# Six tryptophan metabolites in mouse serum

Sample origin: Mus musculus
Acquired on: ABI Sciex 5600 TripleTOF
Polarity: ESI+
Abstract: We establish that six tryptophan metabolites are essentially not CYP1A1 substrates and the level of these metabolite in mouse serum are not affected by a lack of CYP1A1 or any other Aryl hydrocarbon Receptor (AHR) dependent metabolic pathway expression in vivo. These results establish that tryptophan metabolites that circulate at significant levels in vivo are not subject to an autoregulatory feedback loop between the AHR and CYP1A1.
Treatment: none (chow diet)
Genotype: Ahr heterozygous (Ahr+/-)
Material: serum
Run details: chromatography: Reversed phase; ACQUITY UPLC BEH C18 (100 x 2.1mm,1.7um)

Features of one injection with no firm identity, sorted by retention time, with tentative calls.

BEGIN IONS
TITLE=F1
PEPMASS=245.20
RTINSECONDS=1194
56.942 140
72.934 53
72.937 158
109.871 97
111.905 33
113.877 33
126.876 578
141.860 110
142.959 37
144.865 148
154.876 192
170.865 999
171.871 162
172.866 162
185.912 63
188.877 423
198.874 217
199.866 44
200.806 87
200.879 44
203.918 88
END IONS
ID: Reads as inorganic or metal-containing ion. This scan alone may not settle the call. (p = 0.78)

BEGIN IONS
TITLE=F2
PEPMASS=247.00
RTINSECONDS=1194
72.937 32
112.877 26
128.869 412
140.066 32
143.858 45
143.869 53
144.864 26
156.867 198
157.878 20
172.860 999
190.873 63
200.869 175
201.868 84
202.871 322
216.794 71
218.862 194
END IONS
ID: Reads as inorganic or metal-containing ion. (p = 0.80)

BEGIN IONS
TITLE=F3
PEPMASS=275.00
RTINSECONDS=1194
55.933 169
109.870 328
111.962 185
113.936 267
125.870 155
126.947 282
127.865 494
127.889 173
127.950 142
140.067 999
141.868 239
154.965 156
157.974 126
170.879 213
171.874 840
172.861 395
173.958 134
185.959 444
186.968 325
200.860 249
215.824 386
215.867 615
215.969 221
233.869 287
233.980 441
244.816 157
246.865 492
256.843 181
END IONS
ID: Reads as inorganic or metal-containing ion. This scan alone may not settle the call. (p = 0.78)

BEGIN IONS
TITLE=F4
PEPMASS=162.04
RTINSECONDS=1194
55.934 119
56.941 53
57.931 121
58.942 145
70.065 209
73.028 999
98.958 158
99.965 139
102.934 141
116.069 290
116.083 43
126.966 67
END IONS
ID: Small ions: 73.028 C3H5O2+.

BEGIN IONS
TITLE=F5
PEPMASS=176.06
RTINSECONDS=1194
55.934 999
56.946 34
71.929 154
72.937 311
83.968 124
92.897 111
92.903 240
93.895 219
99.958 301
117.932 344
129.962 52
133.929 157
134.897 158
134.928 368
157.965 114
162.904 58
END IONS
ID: Reads as inorganic or metal-containing ion. This scan alone may not settle the call. (p = 0.78)

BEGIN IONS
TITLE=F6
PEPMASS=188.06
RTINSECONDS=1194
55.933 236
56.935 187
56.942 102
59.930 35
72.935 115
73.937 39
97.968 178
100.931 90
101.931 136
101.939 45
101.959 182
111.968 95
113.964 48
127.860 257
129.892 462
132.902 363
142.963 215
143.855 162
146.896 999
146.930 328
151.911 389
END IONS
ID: Reads as inorganic or metal-containing ion. This scan alone may not settle the call. (p = 0.78)

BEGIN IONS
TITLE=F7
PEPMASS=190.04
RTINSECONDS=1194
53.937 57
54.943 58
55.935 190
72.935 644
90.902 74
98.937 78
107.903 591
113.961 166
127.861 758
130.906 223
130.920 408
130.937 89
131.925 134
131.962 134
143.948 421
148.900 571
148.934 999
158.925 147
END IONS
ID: Reads as inorganic or metal-containing ion. This scan alone may not settle the call. (p = 0.78)

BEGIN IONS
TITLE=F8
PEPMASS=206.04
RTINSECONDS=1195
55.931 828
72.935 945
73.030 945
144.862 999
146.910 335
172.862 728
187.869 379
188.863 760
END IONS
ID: Reads as inorganic or metal-containing ion. (p = 0.80)
